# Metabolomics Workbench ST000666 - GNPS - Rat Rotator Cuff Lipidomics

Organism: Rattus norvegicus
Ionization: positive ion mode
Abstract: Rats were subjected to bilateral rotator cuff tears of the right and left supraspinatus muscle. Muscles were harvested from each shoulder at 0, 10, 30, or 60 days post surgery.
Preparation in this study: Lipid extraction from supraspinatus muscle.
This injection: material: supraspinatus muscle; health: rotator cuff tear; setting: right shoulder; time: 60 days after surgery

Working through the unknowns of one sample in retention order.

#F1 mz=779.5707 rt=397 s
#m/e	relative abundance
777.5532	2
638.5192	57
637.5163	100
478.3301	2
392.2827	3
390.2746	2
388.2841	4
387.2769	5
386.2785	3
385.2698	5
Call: Ion formula probably C45H81NO7P+. The selected precursor is its M+1 isotope peak. Estimated probability 0.52.

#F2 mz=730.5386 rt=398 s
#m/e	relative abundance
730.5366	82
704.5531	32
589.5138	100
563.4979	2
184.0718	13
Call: The ion is C40H77NO8P+. This scan alone may not settle the call.

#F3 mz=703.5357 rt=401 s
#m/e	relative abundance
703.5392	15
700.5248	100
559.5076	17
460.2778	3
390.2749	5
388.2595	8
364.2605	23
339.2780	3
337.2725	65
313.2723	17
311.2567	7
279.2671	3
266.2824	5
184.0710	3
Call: Ion formula probably C38H76N2O7P+. Estimated probability 0.60.
Peak formulas, by exact mass: 703.5392 C38H76N2O7P+ precursor; 390.2749 C20H41NO4P+; 388.2595 C20H39NO4P+; 364.2605 C18H39NO4P+; 337.2725 C21H37O3+; 313.2723 C19H37O3+; 311.2567 C19H35O3+; 266.2824 C18H36N+

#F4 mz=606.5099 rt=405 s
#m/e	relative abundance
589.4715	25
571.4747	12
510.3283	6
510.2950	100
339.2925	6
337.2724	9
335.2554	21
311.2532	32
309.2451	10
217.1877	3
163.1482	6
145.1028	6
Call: Ion formula probably C37H68NO5+. This scan alone may not settle the call. Much of the strong signal is not assigned to this ion.

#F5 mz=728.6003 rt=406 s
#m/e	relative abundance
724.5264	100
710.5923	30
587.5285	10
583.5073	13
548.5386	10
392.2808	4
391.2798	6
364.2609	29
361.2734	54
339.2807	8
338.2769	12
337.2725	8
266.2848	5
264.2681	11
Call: Ion formula probably C42H82NO8+. Estimated probability 0.89.
Peak formulas, by exact mass: 710.5923 C42H80NO7+ (loss of H2O); 583.5073 C39H67O3+; 548.5386 C36H70NO2+; 392.2808 C23H38NO4+; 364.2609 C22H36O4+•; 361.2734 C23H37O3+; 337.2725 C21H37O3+; 266.2848 C18H36N+; 264.2681 C18H34N+

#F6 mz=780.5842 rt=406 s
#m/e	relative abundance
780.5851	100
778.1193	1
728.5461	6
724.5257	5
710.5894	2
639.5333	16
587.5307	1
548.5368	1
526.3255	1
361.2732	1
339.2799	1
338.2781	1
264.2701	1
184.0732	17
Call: Ion formula probably C45H83NO7P+. This scan alone may not settle the call. Estimated probability 0.69.
Peak formulas, by exact mass: 780.5851 C45H83NO7P+ precursor; 728.5461 C45H77O5P+•; 724.5257 C41H75NO7P+ (loss of C4H8); 548.5368 C36H70NO2+; 361.2732 C23H37O3+; 184.0732 C5H15NO4P+

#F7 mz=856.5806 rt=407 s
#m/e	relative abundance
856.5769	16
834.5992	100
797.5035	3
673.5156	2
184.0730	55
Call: Ion formula probably C48H84NNaO8P+. This scan alone may not settle the call. Much of the strong signal is not assigned to this ion.

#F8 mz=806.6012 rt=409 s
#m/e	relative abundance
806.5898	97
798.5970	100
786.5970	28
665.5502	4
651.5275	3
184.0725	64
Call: Ion formula probably C47H85NO7P+.
